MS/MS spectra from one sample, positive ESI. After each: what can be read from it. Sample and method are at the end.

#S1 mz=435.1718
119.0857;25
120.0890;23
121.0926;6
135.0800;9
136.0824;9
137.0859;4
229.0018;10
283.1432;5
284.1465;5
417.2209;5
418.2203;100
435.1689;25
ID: Ion formula probably C19H33O7P2+. Much of the strong signal is not assigned to this ion. RT 42 s.

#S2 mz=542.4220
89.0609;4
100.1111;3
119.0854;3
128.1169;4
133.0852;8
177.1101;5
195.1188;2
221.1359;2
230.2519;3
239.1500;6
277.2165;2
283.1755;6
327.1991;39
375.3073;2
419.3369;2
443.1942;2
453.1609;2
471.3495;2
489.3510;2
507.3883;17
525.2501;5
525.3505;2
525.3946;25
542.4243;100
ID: Losses from the precursor: NH3 to 525.3946, H2O + NH3 to 507.3883. Low-mass fragments fit 119.0854 C9H11+. RT 43 s.

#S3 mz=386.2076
83.0501;6 [C5H7O+]
175.0148;5 [C6H8O4P+]
257.0563;10 [C11H14O5P+]
313.1204;88 [C15H22O5P+ (loss of C4H11N)]
369.1827;100 [C19H30O5P+ (loss of NH3)]
386.2081;18 [C19H33NO5P+ (precursor)]
ID: Ion formula probably C19H33NO5P+. RT 45 s.

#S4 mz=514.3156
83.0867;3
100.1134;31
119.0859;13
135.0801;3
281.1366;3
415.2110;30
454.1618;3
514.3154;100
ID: Low-mass fragments fit 119.0859 C9H11+, 83.0867 C6H11+. RT 46 s.

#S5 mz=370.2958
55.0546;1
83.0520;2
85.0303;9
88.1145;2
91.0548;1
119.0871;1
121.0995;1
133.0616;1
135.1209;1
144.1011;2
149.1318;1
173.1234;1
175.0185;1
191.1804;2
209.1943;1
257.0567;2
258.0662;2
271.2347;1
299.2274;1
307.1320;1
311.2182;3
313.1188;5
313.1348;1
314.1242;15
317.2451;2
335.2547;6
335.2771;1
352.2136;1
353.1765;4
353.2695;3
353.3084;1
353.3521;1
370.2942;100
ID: Ion formula probably C21H40NO4+. The call may need more than this one scan. RT 47 s.

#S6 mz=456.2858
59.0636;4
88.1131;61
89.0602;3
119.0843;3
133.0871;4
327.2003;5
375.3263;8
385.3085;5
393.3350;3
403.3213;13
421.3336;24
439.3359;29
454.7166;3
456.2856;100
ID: Low-mass fragments fit 133.0871 C6H13O3+, 88.1131 C5H14N+. RT 48 s.

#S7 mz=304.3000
58.0679;2
91.0555;11
113.0606;1
212.2370;16 [C14H30N+ (loss of C7H8)]
304.3004;100 [C21H38N+ (precursor)]
ID: The ion is C21H38N+. A better scan would help confirm this. RT 50 s.

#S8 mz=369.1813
83.0502;10 [C5H7O+]
133.0639;4 [C9H9O+]
173.0966;9 [C12H13O+]
175.0145;6
219.1033;5 [C13H15O3+]
227.0459;4 [C12H7N2O3+]
257.0559;11 [C13H9N2O4+]
313.1193;100 [C17H17N2O4+ (loss of C4H8)]
369.1819;70 [C21H25N2O4+ (precursor)]
ID: Ion formula probably C21H25N2O4+. RT 50 s.

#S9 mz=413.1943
105.0690;5 [C8H9+]
107.0853;5 [C8H11+]
111.0474;4
119.0844;6
129.0543;4 [C6H9O3+]
133.0646;84 [C9H9O+]
135.0811;5 [C9H11O+]
263.1292;26 [C15H19O4+]
279.1224;70 [C15H19O5+]
395.1836;19 [C24H27O5+ (loss of H2O)]
396.2975;8
413.1955;100 [C24H29O6+ (precursor)]
ID: Likely formula C24H28O6 ([M+H]+, ion C24H29O6+). RT 50 s.

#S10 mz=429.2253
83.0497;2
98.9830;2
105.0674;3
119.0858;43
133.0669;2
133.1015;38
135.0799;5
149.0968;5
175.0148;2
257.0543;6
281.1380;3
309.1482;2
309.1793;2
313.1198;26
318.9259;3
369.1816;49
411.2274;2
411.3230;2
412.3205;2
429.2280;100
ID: Low-mass fragments fit 149.0968 C10H13O+, 133.1015 C10H13+, 119.0858 C9H11+. RT 50 s.

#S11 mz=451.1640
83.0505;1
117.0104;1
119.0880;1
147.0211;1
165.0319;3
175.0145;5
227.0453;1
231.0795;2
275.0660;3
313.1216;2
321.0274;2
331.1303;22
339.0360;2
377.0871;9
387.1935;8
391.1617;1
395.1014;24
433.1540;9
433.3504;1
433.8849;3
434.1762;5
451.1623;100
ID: Losses from the precursor: H2O to 433.1540, C4H8 to 395.1014. RT 50 s.

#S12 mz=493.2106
175.0166;6 [C6H8O4P+]
184.0737;4
231.0851;6
256.3003;20
321.0267;4
331.1309;34
339.0374;5
364.1854;5
377.0897;14 [C15H23O7P2+]
387.1867;13 [C19H33O4P2+]
395.1041;33 [C15H25O8P2+ (loss of C7H14)]
420.2361;6
433.1540;17 [C19H31O7P2+ (loss of C3H8O)]
451.1645;87 [C19H33O8P2+ (loss of C3H6)]
457.3525;4
476.2966;9
493.2095;100 [C22H39O8P2+ (precursor)]
ID: Ion formula probably C22H39O8P2+. This ion alone may not settle the call. RT 51 s.

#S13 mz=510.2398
331.1300;24
377.0916;10
387.1926;16
395.1015;30 [C15H25O8P2+]
433.1547;15 [C19H31O7P2+ (loss of C3H11NO)]
451.1632;98 [C19H33O8P2+ (loss of C3H9N)]
493.2110;100 [C22H39O8P2+ (loss of NH3)]
510.2383;24 [C22H42NO8P2+ (precursor)]
ID: Likely formula C22H38O8P2 ([M+NH4]+, ion C22H42NO8P2+). A better scan would help confirm this. RT 51 s.

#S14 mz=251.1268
105.0690;12 [C8H9+]
133.0641;100 [C9H9O+]
149.0223;19
177.0528;4
251.1286;25 [C14H19O4+ (precursor)]
ID: Ion formula probably C14H19O4+. A better scan would help confirm this. RT 52 s.

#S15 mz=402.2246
133.0649;100 [C9H9O+]
171.1165;7 [C13H15+]
251.1276;70 [C14H19O4+]
385.2017;25 [C23H29O5+ (loss of NH3)]
402.2275;8 [C23H32NO5+ (precursor)]
ID: Ion formula probably C23H32NO5+. RT 53 s.

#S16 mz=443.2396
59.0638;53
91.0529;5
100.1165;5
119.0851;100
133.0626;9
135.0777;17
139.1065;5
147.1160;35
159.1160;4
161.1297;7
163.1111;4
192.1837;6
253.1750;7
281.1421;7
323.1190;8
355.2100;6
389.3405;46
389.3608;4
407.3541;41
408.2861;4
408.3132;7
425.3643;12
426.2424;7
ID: Ion formula probably C24H36NaO6+. RT 53 s.

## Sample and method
Run type: pooled QC
Method: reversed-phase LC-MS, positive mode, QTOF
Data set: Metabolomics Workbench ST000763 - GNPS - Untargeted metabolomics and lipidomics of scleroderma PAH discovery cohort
